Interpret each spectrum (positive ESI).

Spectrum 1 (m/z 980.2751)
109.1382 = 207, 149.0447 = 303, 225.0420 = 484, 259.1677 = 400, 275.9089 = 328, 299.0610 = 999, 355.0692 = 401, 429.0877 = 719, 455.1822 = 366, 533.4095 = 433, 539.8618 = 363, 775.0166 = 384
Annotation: Likely siloxane background ion. This scan alone may not settle the call. Estimated probability 0.93. RT 99 s. Collision energy 35.

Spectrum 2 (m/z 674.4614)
83.0486 = 100 "C5H7O+", 101.0592 = 52 "C5H9O2+", 107.0486 = 164 "C7H7O+", 149.0591 = 118 "C9H9O2+", 161.0801 = 78 "C7H13O4+", 163.1110 = 350 "C11H15O+", 219.1733 = 201 "C15H23O+", 267.1217 = 964 "C14H19O5+", 323.1842 = 999 "C18H27O5+", 379.2481 = 62, 415.1746 = 394, 433.1850 = 356 "C23H29O8+", 471.2364 = 407, 489.2475 = 433 "C27H37O8+", 527.2989 = 533, 545.3098 = 259 "C31H45O8+", 583.3605 = 49
Annotation: [M+NH4]+ of C39H60O8; best candidate, uncertain: CC(C)(C)c1cc(CCC(=O)OCC(CO)(CO)COC(=O)CCc2cc(C(C)(C)C)c(O)c(C(C)(C)C)c2)cc(C(C)(C)C)c1O. Class: Benzene and substituted derivatives. Estimated probability 0.58. RT 100 s. Collision energy 35.
Structure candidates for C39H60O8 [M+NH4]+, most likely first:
  CC(C)(C)c1cc(CCC(=O)OCC(CO)(CO)COC(=O)CCc2cc(C(C)(C)C)c(O)c(C(C)(C)C)c2)cc(C(C)(C)C)c1O 58%
  none of these 42%

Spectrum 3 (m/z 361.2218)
68.9968 = 52 "C3HO2+", 71.0852 = 175 "C5H11+", 85.1007 = 114 "C6H13+", 88.0211 = 195, 111.0072 = 77 "C5H3O3+", 116.0523 = 506, 129.0177 = 999 "C5H5O4+", 139.0020 = 63, 157.0126 = 67 "C6H5O5+", 185.0801 = 401 "C9H13O4+", 231.9698 = 67
Annotation: [M+H]+ of C18H32O7; a weak lead is Tributyl citrate, CCCCOC(=O)CC(O)(CC(=O)OCCCC)C(=O)OCCCC or something close to it. Estimated probability 0.65. The spectrum may be mixed. RT 100 s. Collision energy 35.
Structure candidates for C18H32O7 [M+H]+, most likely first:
  Tributyl citrate, CCCCOC(=O)CC(O)(CC(=O)OCCCC)C(=O)OCCCC 45%
  tris(2-methylpropyl) 2-hydroxypropane-1,2,3-tricarboxylate, CC(C)COC(=O)CC(O)(CC(=O)OCC(C)C)C(=O)OCC(C)C 10%
  CCCCCCCCOC(=O)CC(O)(CC(=O)OCCCC)C(=O)O 8%
  2-(2-dodecoxy-2-oxoethyl)-2-hydroxybutanedioic acid, CCCCCCCCCCCCOC(=O)CC(O)(CC(=O)O)C(=O)O 7%
  none of these 30%

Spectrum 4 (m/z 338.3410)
67.0539 = 120 "C5H7+", 69.0695 = 461 "C5H9+", 71.0852 = 203 "C5H11+", 81.0695 = 204 "C6H9+", 83.0851 = 438 "C6H11+", 93.0694 = 112 "C7H9+", 95.0850 = 231 "C7H11+", 97.0643 = 98 "C6H9O+", 97.1007 = 407 "C7H13+", 100.0752 = 150 "C5H10NO+", 107.0851 = 105 "C8H11+", 109.1006 = 146 "C8H13+", 111.0798 = 112 "C7H11O+", 111.1162 = 113 "C8H15+", 114.0908 = 147 "C6H12NO+", 121.1006 = 134 "C9H13+", 123.1162 = 98 "C9H15+", 135.1162 = 141 "C10H15+", 149.1319 = 160 "C11H17+", 303.3038 = 281 "C22H39+", 321.3141 = 330 "C22H41O+", 338.3408 = 999 "precursor"
Annotation: Likely formula C22H43NO ([M+H]+, ion C22H44NO+). Estimated probability 0.95. RT 101 s. Collision energy 35.

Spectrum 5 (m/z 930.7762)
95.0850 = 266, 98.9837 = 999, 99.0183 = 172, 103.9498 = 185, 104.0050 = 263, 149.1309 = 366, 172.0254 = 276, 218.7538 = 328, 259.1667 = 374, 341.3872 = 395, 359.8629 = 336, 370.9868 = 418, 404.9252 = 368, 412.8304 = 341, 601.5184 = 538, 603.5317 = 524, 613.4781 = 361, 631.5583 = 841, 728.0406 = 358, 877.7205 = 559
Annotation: Ion formula C57H104NO8+; adduct and structure open. This scan alone may not settle the call. Some main peaks are unassigned, so the spectrum may be mixed. RT 102 s. Collision energy 35.

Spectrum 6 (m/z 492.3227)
71.0851 = 69 "C5H11+", 73.0282 = 35, 73.8821 = 31, 85.1007 = 58 "C6H13+", 89.0592 = 166, 95.0852 = 34, 133.0855 = 98, 185.8589 = 41, 251.0459 = 638 "C12H12O4P+", 283.2621 = 45, 293.1436 = 35, 307.1084 = 487 "C16H20O4P+", 324.9731 = 38, 363.1714 = 999 "C20H28O4P+", 364.2229 = 38, 419.2343 = 546, 428.4184 = 38, 447.4026 = 39, 469.8004 = 55, 475.2960 = 384 "C28H44O4P+", 475.3289 = 36
Annotation: [M+NH4]+ of C28H43O4P; best candidate, uncertain: bis(2,4-ditert-butylphenyl) hydrogen phosphate, CC(C)(C)c1ccc(OP(=O)(O)Oc2ccc(C(C)(C)C)cc2C(C)(C)C)c(C(C)(C)C)c1. Class: Organic phosphoric acids and derivatives. Estimated probability 0.61. RT 103 s. Collision energy 35.
Structure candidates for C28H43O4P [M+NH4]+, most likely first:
  bis(2,4-ditert-butylphenyl) hydrogen phosphate, CC(C)(C)c1ccc(OP(=O)(O)Oc2ccc(C(C)(C)C)cc2C(C)(C)C)c(C(C)(C)C)c1 61%
  bis(2,6-ditert-butylphenyl) hydrogen phosphate, CC(C)(C)c1cccc(C(C)(C)C)c1OP(=O)(O)Oc1c(C(C)(C)C)cccc1C(C)(C)C 4%
  bis(3,5-ditert-butylphenyl) hydrogen phosphate, CC(C)(C)c1cc(OP(=O)(O)Oc2cc(C(C)(C)C)cc(C(C)(C)C)c2)cc(C(C)(C)C)c1 3%
  none of these 32%

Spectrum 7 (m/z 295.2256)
57.0696 = 500 "C4H9+", 67.0539 = 626 "C5H7+", 69.0694 = 700 "C5H9+", 71.0852 = 348 "C5H11+", 79.0539 = 469 "C6H7+", 81.0331 = 399 "C5H5O+", 81.0694 = 736 "C6H9+", 83.0852 = 238 "C6H11+", 93.0694 = 592 "C7H9+", 95.0851 = 469 "C7H11+", 105.0694 = 434 "C8H9+", 107.0850 = 396 "C8H11+", 109.1007 = 251 "C8H13+", 133.1007 = 294 "C10H13+", 135.1164 = 411 "C10H15+", 151.1113 = 449 "C10H15O+", 161.1322 = 247 "C12H17+", 231.2100 = 211 "C17H27+", 247.9334 = 192, 275.0981 = 224, 277.2003 = 221, 277.2154 = 999 "C18H29O2+"
Annotation: Probably FA 18:3;O, C18H30O3, as [M+H]+. Estimated probability 0.81. RT 103 s. Collision energy 35.

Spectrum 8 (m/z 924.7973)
95.0850 = 243 "C7H11+", 97.1007 = 106 "C7H13+", 105.0692 = 174 "C8H9+", 107.0848 = 140 "C8H11+", 109.1005 = 198 "C8H13+", 121.1004 = 198 "C9H13+", 127.9067 = 172, 131.0849 = 234 "C10H11+", 133.1003 = 174 "C10H13+", 135.1162 = 132 "C10H15+", 225.0704 = 154, 355.0666 = 201, 545.2761 = 183, 547.1530 = 230, 575.5018 = 256 "C37H67O4+", 577.5180 = 677 "C37H69O4+", 601.5165 = 301 "C39H69O4+", 603.5331 = 839 "C39H71O4+", 625.5170 = 999 "C41H69O4+", 627.5334 = 687 "C41H71O4+", 651.5319 = 464 "C43H71O4+", 722.2120 = 182
Annotation: Tentative composition C59H106NO6+. RT 104 s. Collision energy 35.

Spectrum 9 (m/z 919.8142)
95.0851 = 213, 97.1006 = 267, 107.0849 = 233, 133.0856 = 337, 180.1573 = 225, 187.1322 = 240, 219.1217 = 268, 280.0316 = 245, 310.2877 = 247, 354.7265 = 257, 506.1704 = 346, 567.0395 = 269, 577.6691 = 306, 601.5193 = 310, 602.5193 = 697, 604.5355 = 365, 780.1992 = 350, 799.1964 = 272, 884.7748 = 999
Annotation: Tentative composition C57H108NO7+. The selected precursor is its M+1 isotope peak. The spectrum may be mixed. RT 105 s. Collision energy 35.

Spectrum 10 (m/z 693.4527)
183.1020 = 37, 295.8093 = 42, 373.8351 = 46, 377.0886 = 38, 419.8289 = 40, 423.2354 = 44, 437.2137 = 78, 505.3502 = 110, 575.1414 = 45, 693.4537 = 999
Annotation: Ion formula C37H66NaO10+; adduct and structure open. This scan alone may not settle the call. RT 106 s. Collision energy 35.

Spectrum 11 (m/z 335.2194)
61.0680 = 93, 71.0852 = 231 "C5H11+", 74.1059 = 100, 81.0696 = 142 "C6H9+", 89.0592 = 164, 93.0694 = 107 "C7H9+", 95.0850 = 100 "C7H11+", 109.1007 = 137 "C8H13+", 141.8488 = 110, 195.1217 = 122, 231.1677 = 110, 335.2182 = 999 "precursor"
Annotation: Likely formula C20H30O4 ([M+H]+, ion C20H31O4+). This scan alone may not settle the call. Estimated probability 0.71. RT 106 s. Collision energy 35.

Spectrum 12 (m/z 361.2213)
61.9026 = 151, 71.0852 = 337 "C5H11+", 85.1009 = 220 "C6H13+", 88.0212 = 218, 89.0593 = 228 "C4H9O2+", 95.9424 = 155, 116.0523 = 846, 125.1236 = 140, 129.0177 = 999 "C5H5O4+", 130.9000 = 134, 166.8961 = 132, 185.0806 = 274 "C9H13O4+"
Annotation: [M+H]+ of C18H32O7; a weak lead is Tributyl citrate, CCCCOC(=O)CC(O)(CC(=O)OCCCC)C(=O)OCCCC or something close to it. Estimated probability 0.63. The spectrum may be mixed. RT 107 s. Collision energy 35.
Structure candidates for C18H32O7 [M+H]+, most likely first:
  Tributyl citrate, CCCCOC(=O)CC(O)(CC(=O)OCCCC)C(=O)OCCCC 44%
  tris(2-methylpropyl) 2-hydroxypropane-1,2,3-tricarboxylate, CC(C)COC(=O)CC(O)(CC(=O)OCC(C)C)C(=O)OCC(C)C 10%
  CCCCCCCCOC(=O)CC(O)(CC(=O)OCCCC)C(=O)O 8%
  2-(2-dodecoxy-2-oxoethyl)-2-hydroxybutanedioic acid, CCCCCCCCCCCCOC(=O)CC(O)(CC(=O)O)C(=O)O 7%
  none of these 31%

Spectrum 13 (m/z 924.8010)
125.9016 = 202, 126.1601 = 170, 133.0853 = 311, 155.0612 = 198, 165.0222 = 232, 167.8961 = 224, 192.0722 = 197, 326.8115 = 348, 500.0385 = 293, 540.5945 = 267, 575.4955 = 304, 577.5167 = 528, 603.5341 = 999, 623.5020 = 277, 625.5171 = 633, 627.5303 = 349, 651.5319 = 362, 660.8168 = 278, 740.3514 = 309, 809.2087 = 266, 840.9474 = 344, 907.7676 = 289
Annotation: Tentative composition C59H106NO6+. RT 107 s. Collision energy 35.

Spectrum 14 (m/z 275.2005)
57.0695 = 999 "C4H9+", 71.0852 = 885 "C5H11+", 85.1008 = 500 "C6H13+", 91.0539 = 442 "C7H7+", 105.0698 = 428 "C8H9+", 215.1785 = 367 "C16H23+", 270.2695 = 364, 275.1990 = 784 "precursor"
Annotation: Tentative composition C18H27O2+. Estimated probability 0.51. RT 107 s. Collision energy 35.

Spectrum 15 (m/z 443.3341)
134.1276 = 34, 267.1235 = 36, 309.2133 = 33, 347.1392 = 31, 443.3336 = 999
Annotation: Tentative composition C23H48NaO6+. Another ion of the same compound would help confirm this. RT 108 s. Collision energy 35.

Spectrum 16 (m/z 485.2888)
71.0851 = 167 "C5H11+", 73.0282 = 90 "C3H5O2+", 78.0665 = 56, 83.0850 = 71 "C6H11+", 85.1009 = 74 "C6H13+", 86.1042 = 79, 87.0437 = 77 "C4H7O2+", 89.0593 = 604, 90.0626 = 65, 91.0537 = 199 "C7H7+", 126.8611 = 68, 133.0854 = 266, 133.1006 = 999 "C10H13+", 134.0887 = 99, 177.1113 = 107, 189.1118 = 57 "C9H17O4+", 200.1161 = 52, 200.1275 = 67, 224.8926 = 53, 322.2290 = 60, 353.8129 = 58
Annotation: [M+H]+ of C29H40O6; best candidate, uncertain: CCCc1ccc(C2OC(C(O)CO)C3OC(c4ccc(CCC)cc4)OC(CCC)C3O2)cc1. Estimated probability 0.64. RT 110 s. Collision energy 35.
Structure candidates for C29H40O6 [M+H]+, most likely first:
  CCCc1ccc(C2OC(C(O)CO)C3OC(c4ccc(CCC)cc4)OC(CCC)C3O2)cc1 64%
  none of these 36%

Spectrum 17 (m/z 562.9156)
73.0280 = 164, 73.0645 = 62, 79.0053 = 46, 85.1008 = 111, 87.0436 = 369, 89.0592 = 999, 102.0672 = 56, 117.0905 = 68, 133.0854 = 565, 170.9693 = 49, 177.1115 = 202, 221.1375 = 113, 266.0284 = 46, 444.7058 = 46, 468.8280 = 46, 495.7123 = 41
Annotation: No confident match or formula. The spectrum may be mixed. RT 111 s. Collision energy 35.

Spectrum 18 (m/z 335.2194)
67.0540 = 75 "C5H7+", 76.9216 = 52, 81.0694 = 94 "C6H9+", 91.0538 = 95 "C7H7+", 93.0697 = 78 "C7H9+", 95.0852 = 68 "C7H11+", 105.0694 = 108 "C8H9+", 107.0486 = 60 "C7H7O+", 107.0852 = 86 "C8H11+", 117.0696 = 70 "C9H9+", 119.0849 = 93 "C9H11+", 121.0639 = 67 "C8H9O+", 129.0697 = 61 "C10H9+", 151.1111 = 85 "C10H15O+", 183.1156 = 66 "C14H15+", 195.1116 = 87, 231.1810 = 56, 317.2091 = 126 "C20H29O3+", 335.2187 = 999 "precursor"
Annotation: Likely formula C20H30O4 ([M+H]+, ion C20H31O4+). This scan alone may not settle the call. Estimated probability 0.72. RT 112 s. Collision energy 35.

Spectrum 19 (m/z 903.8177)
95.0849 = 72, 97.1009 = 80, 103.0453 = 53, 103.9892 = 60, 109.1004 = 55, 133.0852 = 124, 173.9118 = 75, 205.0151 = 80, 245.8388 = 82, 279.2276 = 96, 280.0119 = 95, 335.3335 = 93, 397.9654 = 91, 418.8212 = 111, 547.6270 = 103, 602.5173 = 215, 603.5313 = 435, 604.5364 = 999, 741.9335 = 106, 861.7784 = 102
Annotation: Ion formula C57H108NO6+; adduct and structure open. The selected precursor is its M+1 isotope peak. RT 112 s. Collision energy 35.

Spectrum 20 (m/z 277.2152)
57.0696 = 236 "C4H9+", 67.0539 = 424 "C5H7+", 69.0695 = 346 "C5H9+", 79.0538 = 406 "C6H7+", 81.0694 = 291 "C6H9+", 91.0538 = 347 "C7H7+", 93.0694 = 920 "C7H9+", 95.0850 = 379 "C7H11+", 107.0851 = 424 "C8H11+", 121.1006 = 350 "C9H13+", 124.1532 = 210, 129.0178 = 263, 131.0848 = 245 "C10H11+", 133.0488 = 375, 133.1005 = 206 "C10H13+", 135.1157 = 408 "C10H15+", 137.0945 = 219 "C9H13O+", 149.1315 = 291 "C11H17+", 157.0488 = 999, 171.1371 = 234 "C10H19O2+", 268.8093 = 204, 277.2156 = 829 "precursor"
Annotation: Ion formula C18H29O2+; adduct and structure open. Possibly formed in the source. Estimated probability 1.00. RT 113 s. Collision energy 35.

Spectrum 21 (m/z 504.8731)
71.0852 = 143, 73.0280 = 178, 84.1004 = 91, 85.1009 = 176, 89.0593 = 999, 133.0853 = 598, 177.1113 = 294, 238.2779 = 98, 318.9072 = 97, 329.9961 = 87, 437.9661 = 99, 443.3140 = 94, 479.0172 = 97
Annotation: No annotation. The spectrum may be mixed. RT 117 s. Collision energy 35.

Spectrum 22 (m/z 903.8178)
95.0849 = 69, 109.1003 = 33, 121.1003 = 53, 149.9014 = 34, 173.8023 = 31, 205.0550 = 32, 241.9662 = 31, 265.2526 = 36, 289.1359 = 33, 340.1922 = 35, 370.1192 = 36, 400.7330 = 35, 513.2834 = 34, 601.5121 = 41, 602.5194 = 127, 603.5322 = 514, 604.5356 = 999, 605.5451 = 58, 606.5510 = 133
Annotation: Ion formula C57H108NO6+; adduct and structure open. The selected precursor is its M+1 isotope peak. RT 118 s. Collision energy 35.

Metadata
Source: Homo sapiens
Instrument: Obitrap ID-X Tribrid
Decomposition stage: Fresh
Material: tibial bone
Time: 2-10 days (fresh, pre-placement)
Method: HILIC, positive ESI, metabolomics
Clinical group: deceased body donor
Title: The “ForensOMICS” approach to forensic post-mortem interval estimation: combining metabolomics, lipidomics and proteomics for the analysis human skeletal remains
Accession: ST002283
